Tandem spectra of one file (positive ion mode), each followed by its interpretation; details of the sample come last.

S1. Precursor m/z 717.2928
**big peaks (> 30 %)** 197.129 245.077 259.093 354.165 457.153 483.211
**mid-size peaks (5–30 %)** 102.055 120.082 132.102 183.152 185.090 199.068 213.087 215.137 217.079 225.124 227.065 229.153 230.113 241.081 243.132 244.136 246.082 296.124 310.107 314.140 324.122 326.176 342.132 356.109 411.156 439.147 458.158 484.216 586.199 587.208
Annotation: C29H45N6O15+; most likely C29H44N6O15 as [M+H]+. No structure assigned. This scan alone may not settle the call. Retention 403 s.
Peaks: 587.208 = C26H31N6O10+; 439.147 = C20H25NO10+•; 411.156 = C10H27N4O13+; 354.165 = C16H24N3O6+; 342.132 = C19H20NO5+; 326.176 = C23H22N2+•; 259.093 = C11H11N6O2+; 243.132 = C11H19N2O4+; 241.081 = C10H13N2O5+; 230.113 = C9H16N3O4+; 227.065 = C9H11N2O5+; 225.124 = C14H15N3+•; 217.079 = C6H11N5O4+•; 215.137 = C10H19N2O3+; 185.090 = C8H13N2O3+; 132.102 = C6H14NO2+; 102.055 = C4H8NO2+

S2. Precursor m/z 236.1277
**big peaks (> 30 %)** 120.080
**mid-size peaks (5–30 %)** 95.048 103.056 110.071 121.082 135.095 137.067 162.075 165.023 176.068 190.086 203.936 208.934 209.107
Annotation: C13H18NO3+; most likely C13H17NO3 as [M+H]+. No structure assigned. This scan alone may not settle the call. Retention 404 s.
Peaks: 190.086 = C11H12NO2+ (C2H6O lost); 120.080 = C8H10N+; 95.048 = C6H7O+
Candidates for C13H17NO3 [M+H]+, with the chance of each: Phe-C4:0, CCCC(=O)NC(Cc1ccccc1)C(=O)O: 0.27; ethyl 2-acetamido-3-phenylpropanoate, CCOC(=O)C(Cc1ccccc1)NC(C)=O: 0.07; 2-(2-methylpropanoylamino)-3-phenylpropanoic acid, CC(C)C(=O)NC(Cc1ccccc1)C(=O)O: 0.03; other: 0.63

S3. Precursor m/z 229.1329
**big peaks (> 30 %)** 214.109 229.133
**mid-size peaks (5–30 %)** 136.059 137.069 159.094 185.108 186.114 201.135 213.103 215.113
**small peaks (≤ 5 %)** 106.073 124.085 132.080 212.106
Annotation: C14H17N2O+; most likely C14H16N2O as [M+H]+. No structure assigned. This scan alone may not settle the call. Retention 407 s.
Peaks: 229.133 = C14H17N2O+ (precursor); 214.109 = C13H14N2O+•; 212.106 = C14H14NO+ (NH3 lost); 132.080 = C9H10N+ (C5H7NO lost)
Candidates for C14H16N2O [M+H]+, with the chance of each: 7-methoxy-1,2,3,4-tetrahydroacridin-9-amine, COc1ccc2nc3c(c(N)c2c1)CCCC3: 0.21; other: 0.79

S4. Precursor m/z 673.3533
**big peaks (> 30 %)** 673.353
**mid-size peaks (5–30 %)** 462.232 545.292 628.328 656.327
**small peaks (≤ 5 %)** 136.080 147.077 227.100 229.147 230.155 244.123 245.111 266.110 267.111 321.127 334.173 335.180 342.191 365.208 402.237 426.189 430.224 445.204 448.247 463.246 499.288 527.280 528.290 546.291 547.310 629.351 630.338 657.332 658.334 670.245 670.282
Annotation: C31H50N6NaO9+; most likely C31H50N6O9 as [M+Na]+. No structure assigned. Retention 413 s.
Peaks: 673.353 = C31H50N6NaO9+ (precursor); 628.328 = C30H47N5NaO8+ (CH3NO lost); 448.247 = C28H34NO4+; 430.224 = C16H33N5NaO7+; 426.189 = C24H28NO6+; 402.237 = C22H32N3O4+; 334.173 = C15H25N3NaO4+; 266.110 = C10H17N3NaO4+; 227.100 = C9H12N6Na+; 147.077 = C8H12NaO+

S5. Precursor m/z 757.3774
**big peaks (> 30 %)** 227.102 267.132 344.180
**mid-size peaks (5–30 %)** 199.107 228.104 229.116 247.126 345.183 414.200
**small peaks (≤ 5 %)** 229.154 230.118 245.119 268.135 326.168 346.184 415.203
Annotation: Ion formula probably C37H53N6O11+. Retention 414 s.
Peaks: 414.200 = C22H28N3O5+; 344.180 = C15H26N3O6+; 267.132 = C13H19N2O4+; 229.154 = C11H21N2O3+; 199.107 = C9H15N2O3+

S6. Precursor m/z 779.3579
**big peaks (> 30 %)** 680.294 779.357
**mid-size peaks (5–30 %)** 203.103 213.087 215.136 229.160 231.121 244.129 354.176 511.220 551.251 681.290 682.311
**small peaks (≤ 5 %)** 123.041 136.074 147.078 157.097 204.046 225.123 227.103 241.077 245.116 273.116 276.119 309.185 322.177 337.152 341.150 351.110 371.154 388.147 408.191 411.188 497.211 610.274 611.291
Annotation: Ion formula probably C37H52N6NaO11+. This ion alone may not settle the call. Retention 414 s.
Peaks: 779.357 = C37H52N6NaO11+ (precursor); 511.220 = C29H32N2NaO5+; 322.177 = C19H25NNaO2+; 309.185 = C10H25N6O5+; 245.116 = C15H17O3+; 244.129 = C10H18N3O4+; 215.136 = C8H20N2NaO3+; 147.078 = C8H12NaO+; 136.074 = C8H10NO+

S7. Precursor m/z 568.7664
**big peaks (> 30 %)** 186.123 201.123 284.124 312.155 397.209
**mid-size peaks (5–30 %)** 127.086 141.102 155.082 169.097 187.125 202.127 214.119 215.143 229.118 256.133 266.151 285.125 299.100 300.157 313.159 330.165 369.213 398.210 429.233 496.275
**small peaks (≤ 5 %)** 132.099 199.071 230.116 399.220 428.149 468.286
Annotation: Small ions: 141.102 C7H13N2O+, 127.086 C6H11N2O+. Formula: undetermined. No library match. Retention 417 s.

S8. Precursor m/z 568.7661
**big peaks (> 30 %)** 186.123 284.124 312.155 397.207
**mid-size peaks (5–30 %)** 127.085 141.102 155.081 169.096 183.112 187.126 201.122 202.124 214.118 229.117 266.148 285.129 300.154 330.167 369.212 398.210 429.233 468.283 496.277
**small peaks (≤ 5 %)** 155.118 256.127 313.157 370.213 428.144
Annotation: Small ions: 155.081 C7H11N2O2+, 141.102 C7H13N2O+. Formula: undetermined. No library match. Retention 422 s.

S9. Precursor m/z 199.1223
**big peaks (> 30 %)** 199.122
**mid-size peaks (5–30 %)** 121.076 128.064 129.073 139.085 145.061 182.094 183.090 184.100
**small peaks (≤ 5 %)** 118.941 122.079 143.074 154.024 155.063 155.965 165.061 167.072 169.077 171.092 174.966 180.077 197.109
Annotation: The ion is C13H15N2+. This scan alone may not settle the call. Retention 427 s.

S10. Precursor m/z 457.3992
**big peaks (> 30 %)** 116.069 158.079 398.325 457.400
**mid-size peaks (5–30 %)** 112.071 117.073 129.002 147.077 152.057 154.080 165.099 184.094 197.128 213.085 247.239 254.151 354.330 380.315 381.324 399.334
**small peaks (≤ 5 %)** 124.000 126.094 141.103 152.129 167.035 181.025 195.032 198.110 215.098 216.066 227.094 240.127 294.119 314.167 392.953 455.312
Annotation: The ion is C26H53N2O4+. This scan alone may not settle the call. Retention 433 s.

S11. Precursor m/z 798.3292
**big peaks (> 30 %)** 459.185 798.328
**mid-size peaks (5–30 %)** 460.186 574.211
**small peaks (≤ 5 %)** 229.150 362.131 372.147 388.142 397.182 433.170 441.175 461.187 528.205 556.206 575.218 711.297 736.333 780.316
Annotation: C35H49N7NaO13+; most likely C35H49N7O13 as [M+Na]+. No structure assigned. This ion alone may not settle the call. Retention 442 s.
Peaks: 798.328 = C35H49N7NaO13+ (precursor); 780.316 = C35H47N7NaO12+ (H2O lost); 711.297 = C34H43N6O11+ (CH6NNaO2 lost)

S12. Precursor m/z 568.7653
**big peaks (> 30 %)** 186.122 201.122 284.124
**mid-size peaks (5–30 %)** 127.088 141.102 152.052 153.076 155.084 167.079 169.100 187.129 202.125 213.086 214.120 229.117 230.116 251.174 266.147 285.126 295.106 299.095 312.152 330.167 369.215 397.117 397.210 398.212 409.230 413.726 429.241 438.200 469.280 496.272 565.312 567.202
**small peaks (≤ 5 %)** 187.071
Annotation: Small ions: 169.100 C13H13+, 141.102 C7H13N2O+. Formula: undetermined. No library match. Retention 455 s.

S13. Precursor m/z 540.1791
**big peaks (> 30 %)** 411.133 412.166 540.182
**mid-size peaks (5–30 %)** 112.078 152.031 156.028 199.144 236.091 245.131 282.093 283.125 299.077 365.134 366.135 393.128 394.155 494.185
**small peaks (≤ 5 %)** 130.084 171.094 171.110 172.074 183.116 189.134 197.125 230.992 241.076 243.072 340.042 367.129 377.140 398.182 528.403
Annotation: Candidate ion formulas, none certain: C27H30N3O7S+, score 0.13. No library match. Retention 490 s.

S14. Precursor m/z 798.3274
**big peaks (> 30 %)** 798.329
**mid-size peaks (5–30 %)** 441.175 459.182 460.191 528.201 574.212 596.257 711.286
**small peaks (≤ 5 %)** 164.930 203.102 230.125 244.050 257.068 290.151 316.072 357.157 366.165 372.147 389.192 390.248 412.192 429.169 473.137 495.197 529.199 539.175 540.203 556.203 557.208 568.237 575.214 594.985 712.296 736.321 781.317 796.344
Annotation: C35H49N7NaO13+; most likely C35H49N7O13 as [M+Na]+. No structure assigned. This ion alone may not settle the call. Retention 504 s.
Peaks: 798.329 = C35H49N7NaO13+ (precursor); 290.151 = C18H21NNaO+; 257.068 = C15H10N2NaO+

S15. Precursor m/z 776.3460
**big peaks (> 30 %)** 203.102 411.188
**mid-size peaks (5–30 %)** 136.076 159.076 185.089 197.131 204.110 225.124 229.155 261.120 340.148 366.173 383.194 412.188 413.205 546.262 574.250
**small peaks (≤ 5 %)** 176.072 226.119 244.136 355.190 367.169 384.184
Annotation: C35H50N7O13+; most likely C35H49N7O13 as [M+H]+. No structure assigned. Retention 504 s.
Peaks: 383.194 = C22H27N2O4+; 340.148 = C15H22N3O6+; 225.124 = C14H15N3+•; 197.131 = C15H17+; 159.076 = C6H11N2O3+

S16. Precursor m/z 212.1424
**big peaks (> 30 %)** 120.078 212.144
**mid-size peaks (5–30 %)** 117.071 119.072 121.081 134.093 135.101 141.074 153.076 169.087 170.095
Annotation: The ion is C15H18N+. This scan alone may not settle the call. Retention 530 s.

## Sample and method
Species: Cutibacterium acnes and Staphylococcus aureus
Acquired on: maXis
Preparation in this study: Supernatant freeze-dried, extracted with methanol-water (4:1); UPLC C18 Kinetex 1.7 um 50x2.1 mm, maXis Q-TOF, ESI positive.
Extract: methanol-water (4:1)
Strain: KPA171202 and JE2
Medium: BHI broth, anaerobic
Material: culture supernatant
Time: day 8
Treatment: coculture
Study: C.acnes and S.aureus BHI coculture
